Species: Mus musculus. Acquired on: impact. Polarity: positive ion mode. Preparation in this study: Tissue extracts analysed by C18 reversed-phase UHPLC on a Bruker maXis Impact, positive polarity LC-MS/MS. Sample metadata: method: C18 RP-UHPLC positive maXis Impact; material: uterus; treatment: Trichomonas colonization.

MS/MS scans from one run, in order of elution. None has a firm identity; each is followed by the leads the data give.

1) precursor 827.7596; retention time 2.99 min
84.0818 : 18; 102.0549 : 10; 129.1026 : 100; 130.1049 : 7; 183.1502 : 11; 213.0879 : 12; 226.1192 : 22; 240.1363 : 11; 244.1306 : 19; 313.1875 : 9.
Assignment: By mass alone: 102.0549 C4H8NO2+, 84.0818 C5H10N+. Often a marker: 84.0818 (lysine or pipecolate immonium); isomers are possible.

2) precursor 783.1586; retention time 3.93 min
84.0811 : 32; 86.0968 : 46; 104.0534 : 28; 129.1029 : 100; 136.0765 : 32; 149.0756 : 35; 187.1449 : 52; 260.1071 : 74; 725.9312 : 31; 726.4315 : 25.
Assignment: By mass alone: 136.0765 C8H10NO+, 129.1029 C6H13N2O+, 86.0968 C5H12N+, 84.0811 C5H10N+. Often a marker: 136.0765 (tyrosine immonium), 86.0968 (leucine or isoleucine immonium), 84.0811 (lysine or pipecolate immonium); isomers are possible.

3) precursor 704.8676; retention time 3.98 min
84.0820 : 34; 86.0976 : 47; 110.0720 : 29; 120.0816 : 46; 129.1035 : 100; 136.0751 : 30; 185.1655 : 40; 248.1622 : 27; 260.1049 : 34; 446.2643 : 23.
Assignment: By mass alone: 129.1035 C6H13N2O+, 120.0816 C8H10N+. Often a marker: 120.0816 (phenylalanine immonium); isomers are possible.

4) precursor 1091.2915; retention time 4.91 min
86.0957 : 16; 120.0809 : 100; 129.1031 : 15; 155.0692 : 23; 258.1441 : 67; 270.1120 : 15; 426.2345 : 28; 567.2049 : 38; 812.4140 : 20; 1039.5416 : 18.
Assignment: By mass alone: 129.1031 C6H13N2O+, 120.0809 C8H10N+. Often a marker: 120.0809 (phenylalanine immonium); isomers are possible.

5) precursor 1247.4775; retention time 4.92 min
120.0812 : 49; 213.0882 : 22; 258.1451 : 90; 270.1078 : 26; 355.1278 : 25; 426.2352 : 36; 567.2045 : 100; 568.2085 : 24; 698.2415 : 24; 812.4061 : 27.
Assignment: By mass alone: 120.0812 C8H10N+. Often a marker: 120.0812 (phenylalanine immonium); isomers are possible.

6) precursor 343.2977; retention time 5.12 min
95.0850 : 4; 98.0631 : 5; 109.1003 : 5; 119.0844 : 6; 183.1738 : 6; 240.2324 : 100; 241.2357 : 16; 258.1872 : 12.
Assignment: Composition C19H39N2O3+; not identified further. A better scan would help confirm this. Confidence 0.96.
Annotated peaks: m/z 95.0850 C7H11+ | m/z 240.2324 C15H30NO+

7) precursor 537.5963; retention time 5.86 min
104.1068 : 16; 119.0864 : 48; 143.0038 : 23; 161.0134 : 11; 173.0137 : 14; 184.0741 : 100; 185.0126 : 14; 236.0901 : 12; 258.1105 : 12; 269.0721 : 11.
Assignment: By mass alone: 119.0864 C9H11+, 104.1068 C5H14NO+. Often a marker: 104.1068 (choline); isomers are possible.

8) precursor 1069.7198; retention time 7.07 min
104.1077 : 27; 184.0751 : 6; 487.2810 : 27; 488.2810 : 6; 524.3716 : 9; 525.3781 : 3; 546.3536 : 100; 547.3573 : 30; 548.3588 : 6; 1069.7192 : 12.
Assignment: Composition C52H108N2NaO14P2+; not identified further. Much of the strong signal is not assigned to this ion.

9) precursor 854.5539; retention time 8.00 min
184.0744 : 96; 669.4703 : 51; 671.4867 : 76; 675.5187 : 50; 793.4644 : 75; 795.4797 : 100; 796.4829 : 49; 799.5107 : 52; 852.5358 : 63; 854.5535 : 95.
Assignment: Neutral losses: C3H9N to 795.4797.

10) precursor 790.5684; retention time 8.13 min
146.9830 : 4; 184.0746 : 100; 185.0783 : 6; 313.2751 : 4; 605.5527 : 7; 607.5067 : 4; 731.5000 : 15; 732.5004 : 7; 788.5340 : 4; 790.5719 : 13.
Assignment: Best ion formula, uncertain: C44H82NNaO7P+. Confidence 0.74.
Annotated peaks: m/z 146.9830 C2H5NaO4P+ | m/z 731.5000 C41H73NaO7P+ | m/z 790.5719 precursor

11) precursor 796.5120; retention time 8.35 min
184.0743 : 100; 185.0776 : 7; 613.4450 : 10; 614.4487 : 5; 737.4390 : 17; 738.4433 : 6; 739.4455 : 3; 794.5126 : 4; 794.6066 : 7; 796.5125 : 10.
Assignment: Best ion formula, uncertain: C41H76NNaO10P+. This ion alone may not settle the call. Confidence 0.65.
Annotated peaks: m/z 737.4390 C38H67NaO10P+ | m/z 796.5125 precursor

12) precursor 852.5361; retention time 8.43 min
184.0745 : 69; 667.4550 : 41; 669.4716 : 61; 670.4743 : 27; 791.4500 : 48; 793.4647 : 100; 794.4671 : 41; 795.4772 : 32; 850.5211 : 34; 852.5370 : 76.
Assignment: Neutral losses: C3H9N to 793.4647.

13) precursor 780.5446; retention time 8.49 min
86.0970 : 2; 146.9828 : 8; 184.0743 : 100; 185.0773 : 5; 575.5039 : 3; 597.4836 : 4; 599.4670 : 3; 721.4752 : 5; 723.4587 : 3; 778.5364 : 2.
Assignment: Probably PC 36:6, C44H76NO8P, as [M+H]+. What was isolated is the M+2 isotope of that ion. Confidence 0.74.

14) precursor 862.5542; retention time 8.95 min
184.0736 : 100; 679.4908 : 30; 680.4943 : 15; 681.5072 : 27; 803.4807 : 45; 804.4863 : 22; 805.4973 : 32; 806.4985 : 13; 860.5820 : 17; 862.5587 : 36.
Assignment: Neutral losses: C3H9N to 803.4807.

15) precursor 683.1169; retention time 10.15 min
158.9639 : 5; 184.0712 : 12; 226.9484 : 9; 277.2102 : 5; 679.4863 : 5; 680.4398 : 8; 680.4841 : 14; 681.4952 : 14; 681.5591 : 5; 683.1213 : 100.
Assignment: Likely inorganic or metal-containing ion. A better scan would help confirm this. Confidence 0.78.
